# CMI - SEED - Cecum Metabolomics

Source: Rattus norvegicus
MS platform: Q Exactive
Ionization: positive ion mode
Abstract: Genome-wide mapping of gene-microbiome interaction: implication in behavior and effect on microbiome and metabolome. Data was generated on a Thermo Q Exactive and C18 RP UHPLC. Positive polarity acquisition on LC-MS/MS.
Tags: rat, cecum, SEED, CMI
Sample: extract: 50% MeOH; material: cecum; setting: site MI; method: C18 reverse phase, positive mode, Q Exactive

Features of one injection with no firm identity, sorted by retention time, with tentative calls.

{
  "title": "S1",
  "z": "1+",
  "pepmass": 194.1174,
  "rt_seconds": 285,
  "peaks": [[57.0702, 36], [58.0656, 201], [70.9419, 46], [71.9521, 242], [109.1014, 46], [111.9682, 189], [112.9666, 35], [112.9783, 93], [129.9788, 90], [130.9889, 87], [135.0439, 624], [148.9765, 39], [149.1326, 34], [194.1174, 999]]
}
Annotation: Likely formula C11H16NO2 ([M]+, ion C11H16NO2+).
Possible structures for C11H16NO2 [M]+ (probability): (4-carboxyphenyl)methyl-trimethylazanium, C[N+](C)(C)Cc1ccc(C(=O)O)cc1 0.48 | (3-carboxyphenyl)methyl-trimethylazanium, C[N+](C)(C)Cc1cccc(C(=O)O)c1 0.03 | not listed 0.49
Assigned peaks: 57.0702 = C4H9+ | 58.0656 = C3H8N+ | 109.1014 = C8H13+ (C3H3NO2 lost) | 135.0439 = C8H7O2+ (C3H9N lost) | 194.1174 = C11H16NO2+ precursor

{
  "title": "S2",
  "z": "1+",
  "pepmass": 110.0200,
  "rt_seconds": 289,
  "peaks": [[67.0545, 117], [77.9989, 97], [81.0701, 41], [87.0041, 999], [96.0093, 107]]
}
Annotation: Probably not a sample metabolite as such: magnesium adduct ion, MgC2H4N3O+. A better scan would help confirm this.

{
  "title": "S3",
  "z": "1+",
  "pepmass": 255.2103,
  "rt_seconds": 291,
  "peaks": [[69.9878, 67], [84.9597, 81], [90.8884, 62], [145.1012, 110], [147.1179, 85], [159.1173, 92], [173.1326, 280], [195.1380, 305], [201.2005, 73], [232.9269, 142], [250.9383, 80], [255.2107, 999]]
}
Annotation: Composition C19H27+; not identified further. A better scan would help confirm this.

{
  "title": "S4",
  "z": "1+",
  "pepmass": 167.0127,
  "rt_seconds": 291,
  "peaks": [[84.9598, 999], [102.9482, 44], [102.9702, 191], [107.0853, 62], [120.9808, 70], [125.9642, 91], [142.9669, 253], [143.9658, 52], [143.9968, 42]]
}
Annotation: Likely inorganic or metal-containing ion.

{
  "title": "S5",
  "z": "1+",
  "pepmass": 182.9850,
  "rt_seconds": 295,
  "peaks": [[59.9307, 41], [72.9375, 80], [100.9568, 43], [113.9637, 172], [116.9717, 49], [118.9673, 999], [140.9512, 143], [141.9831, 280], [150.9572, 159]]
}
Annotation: Likely inorganic or metal-containing ion.

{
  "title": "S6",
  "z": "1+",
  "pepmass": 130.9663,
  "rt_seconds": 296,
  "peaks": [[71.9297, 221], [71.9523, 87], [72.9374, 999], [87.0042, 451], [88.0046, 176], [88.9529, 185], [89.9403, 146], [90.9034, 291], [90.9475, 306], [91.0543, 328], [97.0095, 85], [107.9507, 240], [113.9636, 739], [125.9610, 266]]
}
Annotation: Likely inorganic or metal-containing ion.

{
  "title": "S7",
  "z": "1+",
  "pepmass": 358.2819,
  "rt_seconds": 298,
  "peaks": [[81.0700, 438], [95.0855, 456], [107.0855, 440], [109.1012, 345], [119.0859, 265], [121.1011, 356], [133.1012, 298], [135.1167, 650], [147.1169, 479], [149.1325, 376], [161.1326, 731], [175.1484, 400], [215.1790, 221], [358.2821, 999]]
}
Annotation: Tentatively ChenoDeoxyCholic acid, CC(CCC(=O)O)C1CCC2C3C(O)CC4CC(O)CCC4(C)C3CCC12C or a related isomer (C24H40O4, [M+H-2H2O]+). The selected precursor is its M+1 isotope peak.

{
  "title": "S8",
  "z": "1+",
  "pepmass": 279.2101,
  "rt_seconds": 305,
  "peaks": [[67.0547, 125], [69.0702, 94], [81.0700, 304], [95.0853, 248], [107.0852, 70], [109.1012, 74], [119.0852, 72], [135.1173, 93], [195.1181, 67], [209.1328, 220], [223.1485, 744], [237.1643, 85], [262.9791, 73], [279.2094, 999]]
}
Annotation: Best ion formula, uncertain: C21H27+. Another ion of the same compound would help confirm this.
Assigned peaks: 67.0547 = C5H7+ | 69.0702 = C5H9+ | 81.0700 = C6H9+ | 95.0853 = C7H11+ | 107.0852 = C8H11+ | 109.1012 = C8H13+ | 119.0852 = C9H11+ | 135.1173 = C10H15+ | 209.1328 = C16H17+ (C5H10 lost) | 223.1485 = C17H19+ (C4H8 lost) | 237.1643 = C18H21+ (C3H6 lost) | 279.2094 = C21H27+ precursor

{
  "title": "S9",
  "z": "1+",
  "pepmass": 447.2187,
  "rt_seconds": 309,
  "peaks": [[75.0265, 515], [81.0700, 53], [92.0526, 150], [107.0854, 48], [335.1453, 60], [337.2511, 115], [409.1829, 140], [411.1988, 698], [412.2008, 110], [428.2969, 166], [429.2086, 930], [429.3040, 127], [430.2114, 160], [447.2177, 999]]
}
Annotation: Best ion formula, uncertain: C28H31O5+. May be an in-source fragment.

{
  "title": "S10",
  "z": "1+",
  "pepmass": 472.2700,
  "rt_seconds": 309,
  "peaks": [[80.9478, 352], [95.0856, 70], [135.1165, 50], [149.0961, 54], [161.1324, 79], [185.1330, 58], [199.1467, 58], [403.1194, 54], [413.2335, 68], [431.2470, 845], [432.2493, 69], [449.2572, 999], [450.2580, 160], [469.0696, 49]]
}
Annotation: Low-mass fragments fit 161.1324 C12H17+, 149.0961 C10H13O+, 135.1165 C10H15+, 95.0856 C7H11+.

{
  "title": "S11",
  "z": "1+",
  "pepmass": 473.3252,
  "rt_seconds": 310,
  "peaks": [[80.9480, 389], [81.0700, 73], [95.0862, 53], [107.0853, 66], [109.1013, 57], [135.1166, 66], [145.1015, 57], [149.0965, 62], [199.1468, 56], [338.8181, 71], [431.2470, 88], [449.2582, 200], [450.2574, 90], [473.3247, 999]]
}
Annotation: Best ion formula, uncertain: C29H45O5+. A better scan would help confirm this.

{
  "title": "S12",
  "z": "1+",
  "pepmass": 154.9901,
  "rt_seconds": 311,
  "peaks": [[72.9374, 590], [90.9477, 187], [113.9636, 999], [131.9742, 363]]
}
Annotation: Likely inorganic or metal-containing ion.

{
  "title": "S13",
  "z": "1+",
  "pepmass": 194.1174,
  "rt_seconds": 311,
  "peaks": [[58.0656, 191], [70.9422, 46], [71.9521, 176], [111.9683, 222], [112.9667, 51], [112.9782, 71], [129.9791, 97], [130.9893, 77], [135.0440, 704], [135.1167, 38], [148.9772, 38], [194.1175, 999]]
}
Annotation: Likely formula C11H16NO2 ([M]+, ion C11H16NO2+).
Possible structures for C11H16NO2 [M]+ (probability): (4-carboxyphenyl)methyl-trimethylazanium, C[N+](C)(C)Cc1ccc(C(=O)O)cc1 0.48 | (3-carboxyphenyl)methyl-trimethylazanium, C[N+](C)(C)Cc1cccc(C(=O)O)c1 0.03 | not listed 0.49
Assigned peaks: 58.0656 = C3H8N+ | 135.0440 = C8H7O2+ (C3H9N lost) | 135.1167 = C10H15+ (CHNO2 lost) | 194.1175 = C11H16NO2+ precursor

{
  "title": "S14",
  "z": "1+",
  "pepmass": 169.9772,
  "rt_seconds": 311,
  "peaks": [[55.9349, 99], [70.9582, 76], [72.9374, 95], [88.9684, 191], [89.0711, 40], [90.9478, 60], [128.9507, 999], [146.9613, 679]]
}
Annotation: Likely inorganic or metal-containing ion.

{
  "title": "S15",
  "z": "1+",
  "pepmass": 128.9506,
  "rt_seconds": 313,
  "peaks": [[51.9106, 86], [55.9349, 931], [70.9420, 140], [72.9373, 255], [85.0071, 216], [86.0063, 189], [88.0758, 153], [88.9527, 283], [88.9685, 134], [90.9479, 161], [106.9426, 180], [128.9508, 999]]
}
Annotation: Likely inorganic or metal-containing ion.

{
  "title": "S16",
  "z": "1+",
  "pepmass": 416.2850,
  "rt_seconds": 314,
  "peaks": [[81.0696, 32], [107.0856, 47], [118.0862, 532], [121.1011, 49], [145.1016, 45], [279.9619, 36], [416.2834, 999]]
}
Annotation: Best ion formula, uncertain: C24H40NaO4+. The selected precursor is its M+1 isotope peak.

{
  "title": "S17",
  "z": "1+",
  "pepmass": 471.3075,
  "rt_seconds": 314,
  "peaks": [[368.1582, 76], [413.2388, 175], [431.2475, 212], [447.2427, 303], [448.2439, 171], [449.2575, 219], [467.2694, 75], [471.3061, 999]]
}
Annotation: Best ion formula, uncertain: C27H44NaO5+. A better scan would help confirm this. Some main peaks are unassigned, so the spectrum may be mixed.

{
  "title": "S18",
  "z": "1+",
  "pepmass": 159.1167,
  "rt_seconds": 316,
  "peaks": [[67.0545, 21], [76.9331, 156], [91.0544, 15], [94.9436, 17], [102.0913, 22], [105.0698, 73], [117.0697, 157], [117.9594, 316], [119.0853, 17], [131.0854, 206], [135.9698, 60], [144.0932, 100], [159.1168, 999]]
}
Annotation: Likely formula C12H16O ([M+H-H2O]+, ion C12H15+). A better scan would help confirm this.
Possible structures for C12H16O [M+H-H2O]+ (probability): 1,6-dimethyl-3,4-dihydro-2H-naphthalen-1-ol, Cc1ccc2c(c1)CCCC2(C)O 0.08 | 4,6-dimethyl-1,2,3,4-tetrahydronaphthalen-1-ol, Cc1ccc2c(c1)C(C)CCC2O 0.08 | 2,2,4-trimethyl-1,3-dihydroinden-1-ol, Cc1cccc2c1CC(C)(C)C2O 0.04 | 2,2,6-trimethyl-1,3-dihydroinden-1-ol, Cc1ccc2c(c1)C(O)C(C)(C)C2 0.03 | not listed 0.77
Assigned peaks: 67.0545 = C5H7+ (C7H8 lost) | 91.0544 = C7H7+ (C5H8 lost) | 105.0698 = C8H9+ (C4H6 lost) | 117.0697 = C9H9+ (C3H6 lost) | 119.0853 = C9H11+ (C3H4 lost) | 131.0854 = C10H11+ (C2H4 lost) | 144.0932 = C11H12+• | 159.1168 = C12H15+ precursor

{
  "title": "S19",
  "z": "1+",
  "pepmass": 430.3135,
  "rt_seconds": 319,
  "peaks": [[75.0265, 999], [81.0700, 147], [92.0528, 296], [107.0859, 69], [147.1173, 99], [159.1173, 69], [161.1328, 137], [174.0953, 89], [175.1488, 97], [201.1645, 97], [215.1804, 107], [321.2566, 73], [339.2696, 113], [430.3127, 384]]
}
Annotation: Likely formula C27H47NO3S ([M+H-2H2O]+, ion C27H44NOS+).
Possible structures for C27H47NO3S [M+H-2H2O]+ (probability): CSCCNC(=O)CCC(C)C1CCC2C3C(O)CC4CC(O)CCC4(C)C3CCC12C 0.24 | CSCCNC(=O)CCC(C)C1CCC2C3CC(O)C4CC(O)CCC4(C)C3CCC12C (in silico) 0.11 | CSCCNC(=O)CCC(C)C1CCC2C3CCC4CC(O)CCC4(C)C3CC(O)C12C 0.04 | not listed 0.61
Assigned peaks: 75.0265 = C3H7S+ | 81.0700 = C6H9+ | 92.0528 = C3H10NS+ | 107.0859 = C8H11+ | 147.1173 = C11H15+ | 159.1173 = C12H15+ | 161.1328 = C12H17+ | 174.0953 = C8H16NOS+ | 175.1488 = C13H19+ | 201.1645 = C15H21+ | 215.1804 = C16H23+ | 321.2566 = C24H33+ | 430.3127 = C27H44NOS+ precursor

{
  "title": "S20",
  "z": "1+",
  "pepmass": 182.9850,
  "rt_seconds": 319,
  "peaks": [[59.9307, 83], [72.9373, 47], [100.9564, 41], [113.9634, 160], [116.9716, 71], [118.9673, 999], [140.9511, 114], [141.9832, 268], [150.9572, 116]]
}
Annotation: Likely inorganic or metal-containing ion.

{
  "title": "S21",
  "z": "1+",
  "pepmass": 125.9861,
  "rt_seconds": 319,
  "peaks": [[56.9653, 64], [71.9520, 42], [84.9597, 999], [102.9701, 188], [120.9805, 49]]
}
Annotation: Probably not a sample metabolite as such: calcium adduct ion, CaC3H4NO2+.

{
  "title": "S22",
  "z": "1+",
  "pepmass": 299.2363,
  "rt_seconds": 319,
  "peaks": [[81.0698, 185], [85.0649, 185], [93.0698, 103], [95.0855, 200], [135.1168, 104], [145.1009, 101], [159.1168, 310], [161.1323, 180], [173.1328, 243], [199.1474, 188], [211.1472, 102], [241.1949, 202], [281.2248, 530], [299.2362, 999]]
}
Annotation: Composition C21H31O+; not identified further.
Possible structures for C21H32O2 [M+H-H2O]+ (probability): 5beta-pregnan-3,20-dione, CC(=O)C1CCC2C3CCC4CC(=O)CCC4(C)C3CCC12C 0.22 | CC(=O)C1CCC2C3CC=C4CCCCC4(C)C3C(O)CC12C 0.07 | CC(=O)C1CCC2C3CCC4CC=CCC4(C)C3CC(O)C12C (in silico) 0.03 | not listed 0.68
Assigned peaks: 81.0698 = C6H9+ | 85.0649 = C5H9O+ | 93.0698 = C7H9+ | 95.0855 = C7H11+ | 135.1168 = C10H15+ | 145.1009 = C11H13+ | 159.1168 = C12H15+ | 161.1323 = C12H17+ | 173.1328 = C13H17+ | 199.1474 = C15H19+ | 211.1472 = C16H19+ (C5H12O lost) | 241.1949 = C18H25+ (C3H6O lost) | 299.2362 = C21H31O+ precursor

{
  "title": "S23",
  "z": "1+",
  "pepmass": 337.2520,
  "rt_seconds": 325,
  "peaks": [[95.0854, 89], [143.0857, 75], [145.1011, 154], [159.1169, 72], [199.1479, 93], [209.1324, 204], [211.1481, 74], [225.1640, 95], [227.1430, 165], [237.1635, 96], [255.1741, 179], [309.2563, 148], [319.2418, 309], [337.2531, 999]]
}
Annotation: Best ion formula, uncertain: C24H33O+. A better scan would help confirm this.
Assigned peaks: 95.0854 = C7H11+ | 143.0857 = C11H11+ | 145.1011 = C11H13+ | 159.1169 = C12H15+ | 199.1479 = C15H19+ | 209.1324 = C16H17+ | 211.1481 = C16H19+ | 225.1640 = C17H21+ | 227.1430 = C16H19O+ | 237.1635 = C18H21+ | 255.1741 = C18H23O+ (C6H10 lost) | 319.2418 = C24H31+ (H2O lost) | 337.2531 = C24H33O+ precursor

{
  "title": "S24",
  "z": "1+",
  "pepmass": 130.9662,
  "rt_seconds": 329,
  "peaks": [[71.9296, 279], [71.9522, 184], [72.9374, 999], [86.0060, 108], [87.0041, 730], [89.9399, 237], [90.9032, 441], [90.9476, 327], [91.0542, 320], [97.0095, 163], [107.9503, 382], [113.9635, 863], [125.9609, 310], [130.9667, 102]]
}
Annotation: Likely inorganic or metal-containing ion.

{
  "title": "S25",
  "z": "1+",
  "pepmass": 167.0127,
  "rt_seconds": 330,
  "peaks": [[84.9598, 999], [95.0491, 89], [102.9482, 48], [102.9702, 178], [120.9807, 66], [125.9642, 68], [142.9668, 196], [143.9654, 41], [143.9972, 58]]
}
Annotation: Likely inorganic or metal-containing ion.

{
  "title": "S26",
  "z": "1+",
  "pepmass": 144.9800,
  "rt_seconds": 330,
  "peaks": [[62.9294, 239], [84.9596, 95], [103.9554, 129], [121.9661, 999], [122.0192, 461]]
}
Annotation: Likely inorganic or metal-containing ion.

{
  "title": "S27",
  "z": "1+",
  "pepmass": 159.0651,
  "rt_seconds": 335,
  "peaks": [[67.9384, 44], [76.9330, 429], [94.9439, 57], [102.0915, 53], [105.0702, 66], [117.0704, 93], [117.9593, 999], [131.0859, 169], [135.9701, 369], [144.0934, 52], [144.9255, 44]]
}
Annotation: Likely inorganic or metal-containing ion.

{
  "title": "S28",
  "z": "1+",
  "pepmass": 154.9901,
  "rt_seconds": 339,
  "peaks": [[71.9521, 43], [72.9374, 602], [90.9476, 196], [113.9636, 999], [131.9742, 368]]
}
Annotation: Likely inorganic or metal-containing ion.

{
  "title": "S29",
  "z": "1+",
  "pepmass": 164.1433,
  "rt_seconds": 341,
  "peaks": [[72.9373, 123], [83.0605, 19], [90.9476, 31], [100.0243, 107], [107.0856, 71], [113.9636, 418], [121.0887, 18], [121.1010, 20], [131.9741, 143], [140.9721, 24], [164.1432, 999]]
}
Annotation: Likely inorganic or metal-containing ion. A better scan would help confirm this.
